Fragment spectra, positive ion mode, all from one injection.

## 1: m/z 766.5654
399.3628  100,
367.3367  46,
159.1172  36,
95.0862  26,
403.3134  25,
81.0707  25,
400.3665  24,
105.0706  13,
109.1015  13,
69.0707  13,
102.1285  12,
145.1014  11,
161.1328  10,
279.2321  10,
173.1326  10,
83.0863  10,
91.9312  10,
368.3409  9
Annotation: Low-mass fragments fit 105.0706 C8H9+, 102.1285 C6H16N+, 95.0862 C7H11+, 83.0863 C6H11+, 81.0707 C6H9+, 69.0707 C5H9+. No confident formula. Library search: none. RT 956 s.

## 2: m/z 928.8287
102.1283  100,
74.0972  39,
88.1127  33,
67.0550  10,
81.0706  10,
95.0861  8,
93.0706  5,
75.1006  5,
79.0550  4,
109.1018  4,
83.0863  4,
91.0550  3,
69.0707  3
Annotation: Ion formula probably C59H110NO6+. Estimated probability 0.80. RT 956 s.
Peaks:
- 67.0550 = C5H7+
- 79.0550 = C6H7+
- 81.0706 = C6H9+
- 93.0706 = C7H9+
- 95.0861 = C7H11+

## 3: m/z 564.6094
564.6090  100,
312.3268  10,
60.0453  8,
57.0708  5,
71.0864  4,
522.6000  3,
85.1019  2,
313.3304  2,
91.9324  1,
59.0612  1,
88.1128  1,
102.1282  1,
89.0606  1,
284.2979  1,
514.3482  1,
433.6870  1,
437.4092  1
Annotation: [M+H]+ of C38H77NO; a weak lead is N,N-dioctadecylacetamide, CCCCCCCCCCCCCCCCCCN(CCCCCCCCCCCCCCCCCC)C(C)=O or something close to it. Likely class: Carboxylic acids and derivatives. Estimated probability 0.65. RT 956 s.
Chance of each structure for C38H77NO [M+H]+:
- N,N-dioctadecylacetamide, CCCCCCCCCCCCCCCCCCN(CCCCCCCCCCCCCCCCCC)C(C)=O (0.65)
- none of these (0.35)
Peaks:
- 57.0708 = C4H9+
- 60.0453 = C2H6NO+
- 71.0864 = C5H11+
- 85.1019 = C6H13+
- 88.1128 = C5H14N+
- 102.1282 = C6H16N+
- 284.2979 = C18H38NO+
- 312.3268 = C20H42NO+
- 522.6000 = C36H76N+ loss of C2H2O
- 564.6090 = precursor

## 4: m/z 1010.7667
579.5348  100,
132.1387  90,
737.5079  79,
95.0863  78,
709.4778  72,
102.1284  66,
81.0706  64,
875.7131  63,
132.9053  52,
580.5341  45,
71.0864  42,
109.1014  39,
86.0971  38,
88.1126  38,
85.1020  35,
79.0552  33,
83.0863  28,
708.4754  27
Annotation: Ion formula probably C63H105KNO6+. This ion alone may not settle the call. Estimated probability 0.68. RT 956 s.
Peaks:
- 71.0864 = C5H11+
- 79.0552 = C6H7+
- 81.0706 = C6H9+
- 83.0863 = C6H11+
- 85.1020 = C6H13+
- 86.0971 = C5H12N+
- 88.1126 = C5H14N+
- 95.0863 = C7H11+
- 102.1284 = C6H16N+
- 109.1014 = C8H13+
- 132.1387 = C7H18NO+
- 580.5341 = C36H70NO4+
- 708.4754 = C45H67KNO3+
- 709.4778 = C42H70KO6+

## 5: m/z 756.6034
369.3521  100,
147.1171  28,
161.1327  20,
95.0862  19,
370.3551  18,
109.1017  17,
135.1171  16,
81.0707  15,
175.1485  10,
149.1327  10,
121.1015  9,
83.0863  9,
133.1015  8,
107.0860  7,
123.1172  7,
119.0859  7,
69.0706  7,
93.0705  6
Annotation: Low-mass fragments fit 119.0859 C9H11+, 109.1017 C8H13+, 107.0860 C8H11+, 95.0862 C7H11+, 93.0705 C7H9+, 83.0863 C6H11+, 81.0707 C6H9+, 69.0706 C5H9+. Tentative formulas, best first: C43H82NO9+ (94% of fragment height). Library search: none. RT 957 s.

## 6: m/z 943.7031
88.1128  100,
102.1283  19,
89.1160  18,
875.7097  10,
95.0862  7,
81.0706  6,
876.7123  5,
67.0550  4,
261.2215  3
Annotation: Low-mass fragments fit 102.1283 C6H16N+, 95.0862 C7H11+, 88.1128 C5H14N+, 81.0706 C6H9+. No confident formula. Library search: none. RT 957 s.

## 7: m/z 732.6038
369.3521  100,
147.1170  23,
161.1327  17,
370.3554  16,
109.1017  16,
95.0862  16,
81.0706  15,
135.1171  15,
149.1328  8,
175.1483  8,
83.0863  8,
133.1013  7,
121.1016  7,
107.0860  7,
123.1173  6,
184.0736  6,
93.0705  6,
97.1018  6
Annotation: Low-mass fragments fit 123.1173 C9H15+, 121.1016 C9H13+, 109.1017 C8H13+, 107.0860 C8H11+, 97.1018 C7H13+, 95.0862 C7H11+, 93.0705 C7H9+, 83.0863 C6H11+, 81.0706 C6H9+. Tentative formulas, best first: C41H82NO9+ (94% of fragment height). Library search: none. RT 958 s.

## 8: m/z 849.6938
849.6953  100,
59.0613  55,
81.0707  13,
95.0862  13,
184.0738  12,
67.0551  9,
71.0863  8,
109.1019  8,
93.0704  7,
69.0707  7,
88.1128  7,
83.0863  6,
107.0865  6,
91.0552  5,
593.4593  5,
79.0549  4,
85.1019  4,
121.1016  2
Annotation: Ion formula C53H94NaO6+; adduct and structure open. Estimated probability 0.90. RT 959 s.
Peaks:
- 67.0551 = C5H7+
- 69.0707 = C5H9+
- 71.0863 = C5H11+
- 79.0549 = C6H7+
- 81.0707 = C6H9+
- 83.0863 = C6H11+
- 85.1019 = C6H13+
- 91.0552 = C7H7+
- 93.0704 = C7H9+
- 95.0862 = C7H11+
- 107.0865 = C8H11+
- 109.1019 = C8H13+
- 121.1016 = C9H13+
- 593.4593 = C37H62NaO4+
- 849.6953 = precursor

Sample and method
Organism: Homo sapiens
Mass spectrometer: Q-Exactive
Preparation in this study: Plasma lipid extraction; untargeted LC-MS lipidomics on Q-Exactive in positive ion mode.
Method: positive mode LC-MS, Q-Exactive
Clinical group: normal control
Material: plasma
Dataset: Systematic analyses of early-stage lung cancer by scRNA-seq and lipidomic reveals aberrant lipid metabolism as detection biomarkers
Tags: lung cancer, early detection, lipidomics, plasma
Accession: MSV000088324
